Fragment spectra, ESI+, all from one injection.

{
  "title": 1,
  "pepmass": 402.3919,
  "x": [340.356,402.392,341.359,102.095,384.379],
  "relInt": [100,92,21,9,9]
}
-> Formula candidates: C24H52NO3+ (score 0.70, explains 33%). Top candidate: [M+H]+ of C24H51NO3. RT = 6.7 min

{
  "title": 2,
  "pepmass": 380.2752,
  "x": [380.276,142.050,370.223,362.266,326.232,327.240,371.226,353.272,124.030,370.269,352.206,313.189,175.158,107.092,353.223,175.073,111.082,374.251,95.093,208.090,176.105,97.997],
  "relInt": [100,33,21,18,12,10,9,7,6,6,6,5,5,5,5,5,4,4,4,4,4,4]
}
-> Ion formula probably C20H39NNaO4+. This ion alone may not settle the call. RT = 6.8 min

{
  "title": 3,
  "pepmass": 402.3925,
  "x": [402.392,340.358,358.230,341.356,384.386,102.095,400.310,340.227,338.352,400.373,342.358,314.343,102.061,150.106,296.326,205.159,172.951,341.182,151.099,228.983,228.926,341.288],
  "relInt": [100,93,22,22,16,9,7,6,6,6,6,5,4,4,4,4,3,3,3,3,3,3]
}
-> Precursor loses H2O to 384.386. Formula candidates: C24H52NO3+ (score 0.08, explains 34%). RT = 6.8 min

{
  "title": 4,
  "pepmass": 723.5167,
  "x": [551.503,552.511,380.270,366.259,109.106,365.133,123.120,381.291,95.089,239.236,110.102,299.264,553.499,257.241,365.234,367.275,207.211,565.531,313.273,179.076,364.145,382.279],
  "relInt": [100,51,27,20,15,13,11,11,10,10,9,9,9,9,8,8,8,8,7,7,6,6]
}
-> Ion C38H76O10P+, likely [M+H]+ of C38H75O10P; structure open. Likely class: Glycerophospholipids. RT = 6.8 min.
Fragment ions: 551.503: C35H67O4+ | 365.234: C21H33O5+ | 313.273: C19H37O3+ | 239.236: C16H31O+ | 207.211: C15H27+

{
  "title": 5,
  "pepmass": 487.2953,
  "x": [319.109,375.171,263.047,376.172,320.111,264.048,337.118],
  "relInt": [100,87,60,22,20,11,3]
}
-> [M+H]+ of C29H43O4P; best candidate, uncertain: CC(C)(C)c1cc2c(c(C(C)(C)C)c1)OP(=O)(O)Oc1c(cc(C(C)(C)C)cc1C(C)(C)C)C2. Likely class: Organic phosphoric acids and derivatives. RT = 6.8 min.
Candidates for C29H43O4P [M+H]+, with the chance of each: CC(C)(C)c1cc2c(c(C(C)(C)C)c1)OP(=O)(O)Oc1c(cc(C(C)(C)C)cc1C(C)(C)C)C2 0.52 | CC(C)(C)c1ccc2c(C(C)(C)C)c1Cc1c(C(C)(C)C)ccc(c1C(C)(C)C)OP(=O)(O)O2 0.04 | COP1(=O)Oc2c(cc(C(C)(C)C)cc2C(C)(C)C)-c2cc(C(C)(C)C)cc(C(C)(C)C)c2O1 0.04 | CC(C)(C)c1cc2c(c(C(C)(C)C)c1)Cc1c(cc(C(C)(C)C)cc1C(C)(C)C)OP(=O)(O)O2 0.04 | other 0.36
Fragment ions: 375.171: C21H28O4P+ | 319.109: C17H20O4P+ | 263.047: C13H12O4P+

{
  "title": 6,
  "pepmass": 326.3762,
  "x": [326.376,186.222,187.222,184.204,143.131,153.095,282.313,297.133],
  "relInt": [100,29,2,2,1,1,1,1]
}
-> [M]+ of C22H48N; a weak lead is Didecyl-dimethylammonium, CCCCCCCCCC[N+](C)(C)CCCCCCCCCC or something close to it. Likely class: Organonitrogen compounds. This scan alone may not settle the call. RT = 6.8 min.
Candidates for C22H48N [M]+, with the chance of each: Didecyl-dimethylammonium, CCCCCCCCCC[N+](C)(C)CCCCCCCCCC 0.31 | other 0.69
Fragment ions: 326.376: precursor | 186.222: C12H28N+

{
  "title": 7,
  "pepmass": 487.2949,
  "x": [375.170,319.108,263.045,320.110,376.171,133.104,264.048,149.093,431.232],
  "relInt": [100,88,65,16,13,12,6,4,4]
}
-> [M+H]+ of C29H43O4P; best candidate, uncertain: CC(C)(C)c1cc2c(c(C(C)(C)C)c1)OP(=O)(O)Oc1c(cc(C(C)(C)C)cc1C(C)(C)C)C2. RT = 6.9 min.
Candidates for C29H43O4P [M+H]+, with the chance of each: CC(C)(C)c1cc2c(c(C(C)(C)C)c1)OP(=O)(O)Oc1c(cc(C(C)(C)C)cc1C(C)(C)C)C2 0.57 | other 0.43
Fragment ions: 375.170: C21H28O4P+ | 319.108: C17H20O4P+ | 263.045: C13H12O4P+

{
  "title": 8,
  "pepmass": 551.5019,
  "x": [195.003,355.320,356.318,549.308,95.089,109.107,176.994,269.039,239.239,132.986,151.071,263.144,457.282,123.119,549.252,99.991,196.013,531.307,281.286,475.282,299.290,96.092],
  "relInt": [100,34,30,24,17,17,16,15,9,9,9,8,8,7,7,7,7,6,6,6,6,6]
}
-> Ion formula probably C35H67O4+. Some main peaks are unassigned, so the spectrum may be mixed. RT = 6.9 min

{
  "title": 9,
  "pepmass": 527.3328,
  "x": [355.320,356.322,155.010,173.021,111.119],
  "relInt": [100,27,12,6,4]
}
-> Probably LPG 19:0, C25H51O9P, as [M+H]+. RT = 6.9 min.
Fragment ions: 355.320: C22H43O3+ | 173.021: C3H10O6P+ | 155.010: C3H8O5P+

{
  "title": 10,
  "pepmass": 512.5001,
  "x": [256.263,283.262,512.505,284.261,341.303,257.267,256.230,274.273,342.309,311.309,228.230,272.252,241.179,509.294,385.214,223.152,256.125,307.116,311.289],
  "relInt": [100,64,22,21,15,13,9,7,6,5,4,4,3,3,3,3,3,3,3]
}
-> Ion formula probably C32H66NO3+. This scan alone may not settle the call. RT = 7.3 min.
Fragment ions: 512.505: precursor | 284.261: C17H34NO2+ | 283.262: C18H35O2+ | 274.273: C16H36NO2+ | 256.263: C16H34NO+ | 256.230: C15H30NO2+

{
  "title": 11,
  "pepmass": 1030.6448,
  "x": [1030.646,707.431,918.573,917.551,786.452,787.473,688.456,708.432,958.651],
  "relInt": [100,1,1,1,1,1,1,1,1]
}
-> Likely Surfactin A, CC(C)CCCCCCCC1CC(=O)NC(CCC(=O)O)C(=O)NC(CC(C)C)C(=O)NC(CC(C)C)C(=O)NC(C(C)C)C(=O)NC(CC(=O)O)C(=O)NC(CC(C)C)C(=O)NC(CC(C)C)C(=O)O1 or a close isomer (C51H89N7O13, [M+Na]+). This ion alone may not settle the call. RT = 7.3 min

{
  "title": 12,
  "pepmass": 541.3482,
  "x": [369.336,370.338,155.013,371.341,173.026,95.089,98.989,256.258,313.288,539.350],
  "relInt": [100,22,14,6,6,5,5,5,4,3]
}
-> Probably LPG 20:0, C26H53O9P, as [M+H]+. This scan alone may not settle the call. RT = 7.4 min.
Fragment ions: 369.336: C23H45O3+ | 313.288: C23H37+

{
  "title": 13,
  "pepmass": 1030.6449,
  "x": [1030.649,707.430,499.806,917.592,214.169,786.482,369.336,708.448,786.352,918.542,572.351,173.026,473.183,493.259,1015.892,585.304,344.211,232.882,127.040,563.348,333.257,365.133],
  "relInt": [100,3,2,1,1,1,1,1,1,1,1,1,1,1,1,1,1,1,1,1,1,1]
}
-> Likely Surfactin A, CC(C)CCCCCCCC1CC(=O)NC(CCC(=O)O)C(=O)NC(CC(C)C)C(=O)NC(CC(C)C)C(=O)NC(C(C)C)C(=O)NC(CC(=O)O)C(=O)NC(CC(C)C)C(=O)NC(CC(C)C)C(=O)O1 or a close isomer (C51H89N7O13, [M+Na]+). This ion alone may not settle the call. RT = 7.4 min.
Fragment ions: 1030.649: precursor | 127.040: C6H7O3+

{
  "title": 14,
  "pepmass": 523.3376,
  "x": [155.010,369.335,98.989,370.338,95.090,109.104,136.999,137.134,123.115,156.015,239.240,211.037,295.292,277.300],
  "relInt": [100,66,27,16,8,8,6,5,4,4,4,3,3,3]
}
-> Probably LPG 20:0, C26H53O9P, as [M+H-H2O]+. RT = 7.4 min.
Fragment ions: 369.335: C23H45O3+ | 155.010: C3H8O5P+ | 136.999: C3H6O4P+

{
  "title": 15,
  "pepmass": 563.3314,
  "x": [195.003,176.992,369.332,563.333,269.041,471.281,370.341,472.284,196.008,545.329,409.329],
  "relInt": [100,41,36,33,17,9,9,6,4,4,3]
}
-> Tentatively the lipid LPG 20:0 (C26H53O9P, [M+Na]+). RT = 7.4 min.
Fragment ions: 563.333: precursor | 195.003: C3H9NaO6P+ | 176.992: C3H7NaO5P+

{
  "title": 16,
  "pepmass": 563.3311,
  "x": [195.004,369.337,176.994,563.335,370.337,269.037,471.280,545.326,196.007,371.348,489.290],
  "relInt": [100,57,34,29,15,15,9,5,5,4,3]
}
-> Tentatively the lipid LPG 20:0 (C26H53O9P, [M+Na]+). RT = 7.5 min.
Fragment ions: 563.335: precursor | 545.326: C26H51NaO8P+ (H2O lost) | 369.337: C23H45O3+ | 195.004: C3H9NaO6P+

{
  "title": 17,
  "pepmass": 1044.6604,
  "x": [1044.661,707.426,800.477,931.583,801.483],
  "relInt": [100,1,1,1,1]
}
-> Likely Surfactin B, CC(C)CCCCCCCCC1CC(=O)NC(CCC(=O)O)C(=O)NC(CC(C)C)C(=O)NC(CC(C)C)C(=O)NC(C(C)C)C(=O)NC(CC(=O)O)C(=O)NC(CC(C)C)C(=O)NC(CC(C)C)C(=O)O1 or a close isomer (C52H91N7O13, [M+Na]+). This scan alone may not settle the call. RT = 7.6 min.
Candidates for C52H91N7O13 [M+Na]+, with the chance of each: Surfactin B, CC(C)CCCCCCCCC1CC(=O)NC(CCC(=O)O)C(=O)NC(CC(C)C)C(=O)NC(CC(C)C)C(=O)NC(C(C)C)C(=O)NC(CC(=O)O)C(=O)NC(CC(C)C)C(=O)NC(CC(C)C)C(=O)O1 0.36 | Surfactin, CCCCCCCCCCCC1CC(=O)NC(CCC(=O)O)C(=O)NC(CC(C)C)C(=O)NC(CC(C)C)C(=O)NC(C(C)C)C(=O)NC(CC(=O)O)C(=O)NC(CC(C)C)C(=O)NC(CC(C)C)C(=O)O1 0.05 | other 0.59

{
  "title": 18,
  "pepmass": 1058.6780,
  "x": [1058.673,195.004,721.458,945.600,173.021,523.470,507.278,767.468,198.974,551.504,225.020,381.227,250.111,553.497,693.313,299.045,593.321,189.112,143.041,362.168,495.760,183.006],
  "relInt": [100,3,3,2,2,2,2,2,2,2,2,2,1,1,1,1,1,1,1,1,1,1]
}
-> Likely Surfactin C, CC(C)CCCCCCCCCC1CC(O)=NC(CCC(=O)O)C(O)=NC(CC(C)C)C(O)=NC(CC(C)C)C(O)=NC(C(C)C)C(O)=NC(CC(=O)O)C(O)=NC(CC(C)C)C(O)=NC(CC(C)C)C(=O)O1 or a close isomer (C53H93N7O13, [M+Na]+). Likely class: Peptidomimetics. This scan alone may not settle the call. RT = 7.7 min.
Candidates for C53H93N7O13 [M+Na]+, with the chance of each: Surfactin C, CC(C)CCCCCCCCCC1CC(O)=NC(CCC(=O)O)C(O)=NC(CC(C)C)C(O)=NC(CC(C)C)C(O)=NC(C(C)C)C(O)=NC(CC(=O)O)C(O)=NC(CC(C)C)C(O)=NC(CC(C)C)C(=O)O1 0.42 | CCC(C)CCCCCCCCC1CC(O)=NC(CCC(=O)O)C(O)=NC(CC(C)C)C(O)=NC(CC(C)C)C(O)=NC(C(C)C)C(O)=NC(CC(=O)O)C(O)=NC(CC(C)C)C(O)=NC(CC(C)C)C(=O)O1 0.04 | other 0.54
Fragment ions: 1058.673: precursor | 198.974: C3H3O10+

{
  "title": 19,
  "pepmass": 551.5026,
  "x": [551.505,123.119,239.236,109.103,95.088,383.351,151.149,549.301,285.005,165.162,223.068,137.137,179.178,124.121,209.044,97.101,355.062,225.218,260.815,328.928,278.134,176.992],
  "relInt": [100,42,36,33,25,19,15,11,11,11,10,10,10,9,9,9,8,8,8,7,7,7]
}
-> Ion formula probably C35H67O4+. RT = 7.8 min

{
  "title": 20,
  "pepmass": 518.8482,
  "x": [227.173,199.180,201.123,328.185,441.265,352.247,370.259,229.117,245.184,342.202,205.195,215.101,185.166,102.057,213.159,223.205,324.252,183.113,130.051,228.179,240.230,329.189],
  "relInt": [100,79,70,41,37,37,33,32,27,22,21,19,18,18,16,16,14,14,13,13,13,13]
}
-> No confident match or formula. RT = 7.8 min

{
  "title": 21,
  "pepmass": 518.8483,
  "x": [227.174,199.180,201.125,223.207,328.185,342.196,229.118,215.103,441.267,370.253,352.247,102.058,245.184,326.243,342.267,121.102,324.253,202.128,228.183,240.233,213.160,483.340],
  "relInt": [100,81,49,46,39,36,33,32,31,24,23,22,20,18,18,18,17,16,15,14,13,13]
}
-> Fragments with one fitting formula: 121.102 C9H13+. RT = 7.8 min

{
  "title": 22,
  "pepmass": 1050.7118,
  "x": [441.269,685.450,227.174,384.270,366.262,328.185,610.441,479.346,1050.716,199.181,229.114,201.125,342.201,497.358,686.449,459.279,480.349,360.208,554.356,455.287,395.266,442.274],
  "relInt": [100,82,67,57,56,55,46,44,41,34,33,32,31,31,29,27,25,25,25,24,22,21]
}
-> Likely Surfactin D, CC(C)CCCCCCCCCCC1CC(=O)NC(CCC(=O)O)C(=O)NC(CC(C)C)C(=O)NC(CC(C)C)C(=O)NC(C(C)C)C(=O)NC(CC(=O)O)C(=O)NC(CC(C)C)C(=O)NC(CC(C)C)C(=O)O1 or a close isomer (C54H95N7O13, [M+H]+). Likely class: Peptidomimetics. RT = 8.0 min.
Candidates for C54H95N7O13 [M+H]+, with the chance of each: Surfactin D, CC(C)CCCCCCCCCCC1CC(=O)NC(CCC(=O)O)C(=O)NC(CC(C)C)C(=O)NC(CC(C)C)C(=O)NC(C(C)C)C(=O)NC(CC(=O)O)C(=O)NC(CC(C)C)C(=O)NC(CC(C)C)C(=O)O1 0.05 | CCCCCCCCCCCCCC1CC(=O)NC(CCC(=O)O)C(=O)NC(CC(C)C)C(=O)NC(CC(C)C)C(=O)NC(C(C)C)C(=O)NC(CC(=O)O)C(=O)NC(CC(C)C)C(=O)NC(CC(C)C)C(=O)O1 (in silico) 0.04 | CCCC1NC(=O)C(CCC(=O)O)NC(=O)CC(CCCCCCCCCCCC(C)C)OC(=O)C(C(C)C)NC(=O)C(CC(C)C)NC(=O)C(CC(=O)O)NC(=O)C(CC(C)C)NC(=O)C(CC(C)C)NC1=O 0.04 | other 0.87
Fragment ions: 1050.716: precursor | 229.114: C5H17N4O6+ | 201.125: C9H17N2O3+ | 199.181: C11H23N2O+

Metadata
Species: Bacillus subtilis
Acquired on: maXis
Genotype: morphotype S
Strain: EA-CB0015
Study: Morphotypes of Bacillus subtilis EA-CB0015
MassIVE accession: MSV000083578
